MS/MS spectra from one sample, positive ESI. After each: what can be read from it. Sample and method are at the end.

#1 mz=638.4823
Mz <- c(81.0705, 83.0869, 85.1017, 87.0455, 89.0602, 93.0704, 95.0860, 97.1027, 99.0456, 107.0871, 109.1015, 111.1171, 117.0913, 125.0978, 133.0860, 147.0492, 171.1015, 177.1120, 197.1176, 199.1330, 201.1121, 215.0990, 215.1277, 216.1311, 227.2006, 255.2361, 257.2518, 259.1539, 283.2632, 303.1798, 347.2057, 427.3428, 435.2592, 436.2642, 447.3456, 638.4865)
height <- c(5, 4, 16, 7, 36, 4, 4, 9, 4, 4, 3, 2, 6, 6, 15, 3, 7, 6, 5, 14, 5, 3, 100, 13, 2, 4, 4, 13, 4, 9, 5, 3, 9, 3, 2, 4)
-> Tentative composition C33H68NO10+. RT 5.7 min.
Peak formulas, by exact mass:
  m/z 81.0705 C6H9+
  m/z 85.1017 C6H13+
  m/z 89.0602 C4H9O2+
  m/z 93.0704 C7H9+
  m/z 95.0860 C7H11+
  m/z 117.0913 C6H13O2+
  m/z 171.1015 C9H15O3+
  m/z 177.1120 C8H17O4+
  m/z 197.1176 C11H17O3+
  m/z 199.1330 C11H19O3+
  m/z 201.1121 C10H17O4+
  m/z 215.1277 C11H19O4+
  m/z 259.1539 C13H23O5+
  m/z 303.1798 C15H27O6+
  m/z 347.2057 C17H31O7+
  m/z 638.4865 C33H68NO10+ precursor

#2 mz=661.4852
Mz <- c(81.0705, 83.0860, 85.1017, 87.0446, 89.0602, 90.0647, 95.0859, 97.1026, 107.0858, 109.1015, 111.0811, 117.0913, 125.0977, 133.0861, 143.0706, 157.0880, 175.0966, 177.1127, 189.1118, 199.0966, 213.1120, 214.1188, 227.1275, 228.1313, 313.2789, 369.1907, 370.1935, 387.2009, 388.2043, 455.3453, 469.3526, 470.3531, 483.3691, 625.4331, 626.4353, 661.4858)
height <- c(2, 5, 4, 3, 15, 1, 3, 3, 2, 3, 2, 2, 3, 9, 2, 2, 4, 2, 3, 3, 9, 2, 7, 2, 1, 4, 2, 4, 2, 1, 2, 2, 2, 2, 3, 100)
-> Tentative composition C32H71NO10P+. The selected precursor is its M+1 isotope peak. RT 5.9 min.

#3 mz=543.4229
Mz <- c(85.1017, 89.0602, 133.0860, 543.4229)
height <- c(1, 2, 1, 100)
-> Ion C29H60NaO7+, likely [M+Na]+ of C29H60O7; structure open. RT 6.1 min.
Structure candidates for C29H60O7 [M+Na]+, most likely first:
  CCCCCCCCCCCCCCCCCOCCOCCOCCOCCOCCOCCO, p=0.48
  not listed, p=0.52
Peak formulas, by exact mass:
  m/z 85.1017 C6H13+
  m/z 543.4229 C29H60NaO7+ precursor

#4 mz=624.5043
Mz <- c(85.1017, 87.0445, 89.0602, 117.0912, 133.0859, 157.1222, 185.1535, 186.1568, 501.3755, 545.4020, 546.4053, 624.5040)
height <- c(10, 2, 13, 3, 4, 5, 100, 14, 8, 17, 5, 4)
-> [M+NH4]+ of C33H66O9; probably CCCCCCCCCCOCCOCCOCCOCCOCCOCCOCCOC(=O)CCCCCCCC or a near isomer. Class: Fatty Acyls. RT 6.1 min.
Structure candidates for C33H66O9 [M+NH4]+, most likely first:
  CCCCCCCCCCOCCOCCOCCOCCOCCOCCOCCOC(=O)CCCCCCCC, p=0.74
  not listed, p=0.26
Peak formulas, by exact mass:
  m/z 85.1017 C6H13+
  m/z 157.1222 C9H17O2+
  m/z 185.1535 C11H21O2+
  m/z 624.5040 C33H70NO9+ precursor

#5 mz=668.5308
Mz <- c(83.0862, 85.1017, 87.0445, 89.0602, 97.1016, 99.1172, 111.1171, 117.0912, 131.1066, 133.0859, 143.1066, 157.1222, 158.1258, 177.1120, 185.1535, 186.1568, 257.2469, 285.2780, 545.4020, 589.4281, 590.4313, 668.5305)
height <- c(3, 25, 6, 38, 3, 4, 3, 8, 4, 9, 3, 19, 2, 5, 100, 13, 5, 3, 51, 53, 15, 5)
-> Ion C35H74NO10+, likely [M+NH4]+ of C35H70O10; structure open. This scan alone may not settle the call. RT 6.1 min.
Structure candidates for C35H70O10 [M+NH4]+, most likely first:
  C=CCOCCOCCOCCOCCOCCOCCOCCOCCOCCOCCCCCCCCCCCCCC (in silico), p=0.13
  not listed, p=0.87
Peak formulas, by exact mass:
  m/z 85.1017 C6H13+
  m/z 87.0445 C4H7O2+
  m/z 99.1172 C7H15+
  m/z 117.0912 C6H13O2+
  m/z 157.1222 C9H17O2+
  m/z 185.1535 C11H21O2+
  m/z 257.2469 C16H33O2+
  m/z 668.5305 C35H74NO10+ precursor

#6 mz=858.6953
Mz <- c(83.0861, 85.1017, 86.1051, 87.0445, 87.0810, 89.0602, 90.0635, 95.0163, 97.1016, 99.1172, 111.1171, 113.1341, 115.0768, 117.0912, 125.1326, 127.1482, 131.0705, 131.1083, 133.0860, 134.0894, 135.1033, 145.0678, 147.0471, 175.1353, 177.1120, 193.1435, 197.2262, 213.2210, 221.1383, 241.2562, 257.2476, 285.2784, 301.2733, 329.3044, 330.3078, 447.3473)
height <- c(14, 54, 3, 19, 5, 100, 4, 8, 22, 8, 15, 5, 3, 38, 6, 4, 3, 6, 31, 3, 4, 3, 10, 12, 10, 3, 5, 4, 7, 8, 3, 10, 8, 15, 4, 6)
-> Low-mass fragments fit 125.1326 C9H17+, 117.0912 C6H13O2+, 111.1171 C8H15+, 99.1172 C7H15+, 97.1016 C7H13+, 89.0602 C4H9O2+, 87.0810 C5H11O+, 87.0445 C4H7O2+, 85.1017 C6H13+, 83.0861 C6H11+. Often a marker: 89.0602 (polyethylene glycol unit); isomers are possible. RT 6.4 min.

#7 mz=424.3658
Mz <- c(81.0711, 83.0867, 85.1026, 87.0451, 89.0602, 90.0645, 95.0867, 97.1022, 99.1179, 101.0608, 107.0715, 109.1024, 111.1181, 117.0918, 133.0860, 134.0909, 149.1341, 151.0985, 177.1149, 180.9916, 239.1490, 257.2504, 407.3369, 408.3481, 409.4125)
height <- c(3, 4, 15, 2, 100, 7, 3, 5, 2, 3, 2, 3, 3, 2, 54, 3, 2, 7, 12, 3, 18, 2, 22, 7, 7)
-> Low-mass fragments fit 89.0602 C4H9O2+. Often a marker: 89.0602 (polyethylene glycol unit); isomers are possible. RT 6.6 min.

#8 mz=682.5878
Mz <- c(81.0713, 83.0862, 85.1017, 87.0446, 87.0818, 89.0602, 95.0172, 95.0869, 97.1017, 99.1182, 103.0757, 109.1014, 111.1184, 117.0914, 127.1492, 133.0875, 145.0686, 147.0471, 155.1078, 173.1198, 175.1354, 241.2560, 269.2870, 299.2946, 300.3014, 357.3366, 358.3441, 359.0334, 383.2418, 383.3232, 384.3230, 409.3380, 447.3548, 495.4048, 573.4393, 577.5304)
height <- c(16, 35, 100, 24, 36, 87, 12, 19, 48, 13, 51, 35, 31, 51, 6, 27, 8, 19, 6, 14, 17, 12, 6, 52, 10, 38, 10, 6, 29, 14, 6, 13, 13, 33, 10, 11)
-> Low-mass fragments fit 117.0914 C6H13O2+, 109.1014 C8H13+, 103.0757 C5H11O2+, 97.1017 C7H13+, 89.0602 C4H9O2+, 87.0446 C4H7O2+, 85.1017 C6H13+, 83.0862 C6H11+. Often a marker: 89.0602 (polyethylene glycol unit); isomers are possible. RT 6.7 min.

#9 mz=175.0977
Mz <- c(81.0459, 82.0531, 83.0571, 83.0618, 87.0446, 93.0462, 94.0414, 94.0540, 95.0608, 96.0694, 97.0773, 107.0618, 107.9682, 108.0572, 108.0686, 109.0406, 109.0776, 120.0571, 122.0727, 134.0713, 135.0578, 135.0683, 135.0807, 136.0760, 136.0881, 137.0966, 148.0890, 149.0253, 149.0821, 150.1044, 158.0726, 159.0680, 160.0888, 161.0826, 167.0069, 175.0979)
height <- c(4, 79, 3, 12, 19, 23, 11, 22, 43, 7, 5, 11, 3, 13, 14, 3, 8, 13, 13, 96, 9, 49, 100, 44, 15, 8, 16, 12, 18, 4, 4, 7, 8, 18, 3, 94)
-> Composition C9H11N4+; not identified further. This scan alone may not settle the call. RT 7.6 min.

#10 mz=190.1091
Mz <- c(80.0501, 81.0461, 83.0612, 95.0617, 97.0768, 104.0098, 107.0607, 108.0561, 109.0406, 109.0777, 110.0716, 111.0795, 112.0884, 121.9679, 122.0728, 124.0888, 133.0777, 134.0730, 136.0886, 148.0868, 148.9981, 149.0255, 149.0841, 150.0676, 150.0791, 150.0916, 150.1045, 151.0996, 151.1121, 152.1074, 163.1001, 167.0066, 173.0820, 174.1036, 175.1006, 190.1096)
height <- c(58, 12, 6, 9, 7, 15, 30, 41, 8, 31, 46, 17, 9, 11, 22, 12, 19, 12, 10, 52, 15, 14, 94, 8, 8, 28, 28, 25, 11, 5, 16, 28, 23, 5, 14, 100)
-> Tentative composition C9H12N5+. This scan alone may not settle the call. RT 7.6 min.

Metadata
Listed for the study as a whole: Homo sapiens, environmental samples
Mass spectrometer: Orbitrap (Q-Exactive)
Preparation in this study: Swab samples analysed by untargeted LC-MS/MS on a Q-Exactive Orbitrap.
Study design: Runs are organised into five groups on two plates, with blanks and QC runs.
Material: swab
Accession: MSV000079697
